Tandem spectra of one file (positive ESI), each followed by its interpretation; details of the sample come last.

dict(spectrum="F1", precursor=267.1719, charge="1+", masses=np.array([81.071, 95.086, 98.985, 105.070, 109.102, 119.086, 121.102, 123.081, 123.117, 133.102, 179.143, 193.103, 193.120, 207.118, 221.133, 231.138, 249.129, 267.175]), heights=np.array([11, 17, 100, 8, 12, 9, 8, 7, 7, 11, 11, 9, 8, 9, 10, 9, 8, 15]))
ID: [M+H]+ of C12H27O4P; best candidate, uncertain: Tributyl phosphate, CCCCOP(=O)(OCCCC)OCCCC. This scan alone may not settle the call. Confidence 0.52. tR 611 s.
Candidates for C12H27O4P [M+H]+, with the chance of each: Tributyl phosphate, CCCCOP(=O)(OCCCC)OCCCC (0.52); Triisobutyl phosphate, CC(C)COP(=O)(OCC(C)C)OCC(C)C (0.04); something else (0.44)

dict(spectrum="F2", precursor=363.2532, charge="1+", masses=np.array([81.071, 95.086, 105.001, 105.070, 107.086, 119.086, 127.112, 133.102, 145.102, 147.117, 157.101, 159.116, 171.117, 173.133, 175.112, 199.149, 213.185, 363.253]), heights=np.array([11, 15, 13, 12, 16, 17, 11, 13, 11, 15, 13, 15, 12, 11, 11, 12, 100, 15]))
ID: Peaks explained: 213.185 C13H25O2+, 119.086 C9H11+. C22H35O4+; most likely C22H34O4 as [M+H]+. No structure assigned. Confidence 0.85. tR 615 s.

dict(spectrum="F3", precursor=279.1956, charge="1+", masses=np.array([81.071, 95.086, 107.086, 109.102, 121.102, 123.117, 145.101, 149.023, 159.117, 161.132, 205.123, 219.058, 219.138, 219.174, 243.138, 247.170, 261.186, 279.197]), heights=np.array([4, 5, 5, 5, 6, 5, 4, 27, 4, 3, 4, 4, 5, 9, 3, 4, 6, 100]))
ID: Neutral losses: H2O to 261.186, CH4O to 247.170, C2H4O2 to 219.174. Fragments: 261.186 C17H25O2+, 219.174 C15H23O+. Composition C17H27O3+; not identified further. Confidence 1.00. tR 609 s.

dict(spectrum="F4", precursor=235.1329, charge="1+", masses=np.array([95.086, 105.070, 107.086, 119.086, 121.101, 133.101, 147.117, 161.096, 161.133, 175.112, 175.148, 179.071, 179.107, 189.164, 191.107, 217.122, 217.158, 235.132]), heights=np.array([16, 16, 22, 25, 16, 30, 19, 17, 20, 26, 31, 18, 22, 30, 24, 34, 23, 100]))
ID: Neutral losses: H2O to 217.122, C4H8 to 179.071, C2H4O2 to 175.112, C2H2O3 to 161.133. By mass alone: 161.133 C12H17+, 147.117 C11H15+, 119.086 C9H11+, 107.086 C8H11+, 95.086 C7H11+. tR 608 s.

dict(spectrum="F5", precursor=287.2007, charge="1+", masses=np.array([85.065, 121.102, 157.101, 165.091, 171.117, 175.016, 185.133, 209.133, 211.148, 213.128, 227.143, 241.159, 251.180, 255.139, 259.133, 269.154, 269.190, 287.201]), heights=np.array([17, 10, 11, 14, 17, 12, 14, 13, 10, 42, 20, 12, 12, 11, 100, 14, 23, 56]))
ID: Neutral losses: H2O to 269.190, 2 H2O to 251.180, C2H6O to 241.159. Fragments: 269.190 C19H25O+, 227.143 C16H19O+, 213.128 C15H17O+, 171.117 C13H15+. Composition C19H27O2+; not identified further. Confidence 1.00. tR 613 s.

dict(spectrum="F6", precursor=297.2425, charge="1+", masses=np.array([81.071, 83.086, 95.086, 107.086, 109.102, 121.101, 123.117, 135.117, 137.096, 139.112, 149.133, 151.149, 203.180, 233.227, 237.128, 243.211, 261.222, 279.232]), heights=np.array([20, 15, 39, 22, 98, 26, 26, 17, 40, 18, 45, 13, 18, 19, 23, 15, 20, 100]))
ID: Neutral losses: H2O to 279.232, 2 H2O to 261.222, 3 H2O to 243.211, CH2O2 + H2O to 233.227. Main product ions: 149.133 C11H17+, 137.096 C9H13O+, 109.102 C8H13+. Composition C18H33O3+; not identified further. Confidence 1.00. tR 614 s.

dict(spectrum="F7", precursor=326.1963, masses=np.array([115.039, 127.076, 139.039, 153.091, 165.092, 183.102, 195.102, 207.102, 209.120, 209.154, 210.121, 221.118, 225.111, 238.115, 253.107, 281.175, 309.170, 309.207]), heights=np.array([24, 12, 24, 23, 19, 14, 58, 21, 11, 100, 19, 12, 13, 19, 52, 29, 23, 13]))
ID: Neutral losses: NH3 to 309.170. Main product ions: 253.107 C13H17O5+, 209.154 C13H21O2+, 195.102 C11H15O3+, 115.039 C5H7O3+. C17H28NO5+; most likely C17H24O5 as [M+NH4]+. No structure assigned. Confidence 0.86. tR 614 s.

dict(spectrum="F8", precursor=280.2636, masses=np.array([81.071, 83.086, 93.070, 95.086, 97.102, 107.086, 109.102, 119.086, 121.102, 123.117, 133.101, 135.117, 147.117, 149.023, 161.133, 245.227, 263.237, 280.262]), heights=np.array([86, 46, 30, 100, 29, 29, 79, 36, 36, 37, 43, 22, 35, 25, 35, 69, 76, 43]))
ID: Neutral losses: NH3 to 263.237, H2O + NH3 to 245.227. Fragments: 263.237 C18H31O+, 245.227 C18H29+, 109.102 C8H13+, 95.086 C7H11+, 83.086 C6H11+, 81.071 C6H9+. Likely the lipid FA 18:2 amide (C18H33NO, [M+H]+). Confidence 0.77. tR 609 s.

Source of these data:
Source given for the study: environmental samples
Acquired on: Q Exactive
Preparation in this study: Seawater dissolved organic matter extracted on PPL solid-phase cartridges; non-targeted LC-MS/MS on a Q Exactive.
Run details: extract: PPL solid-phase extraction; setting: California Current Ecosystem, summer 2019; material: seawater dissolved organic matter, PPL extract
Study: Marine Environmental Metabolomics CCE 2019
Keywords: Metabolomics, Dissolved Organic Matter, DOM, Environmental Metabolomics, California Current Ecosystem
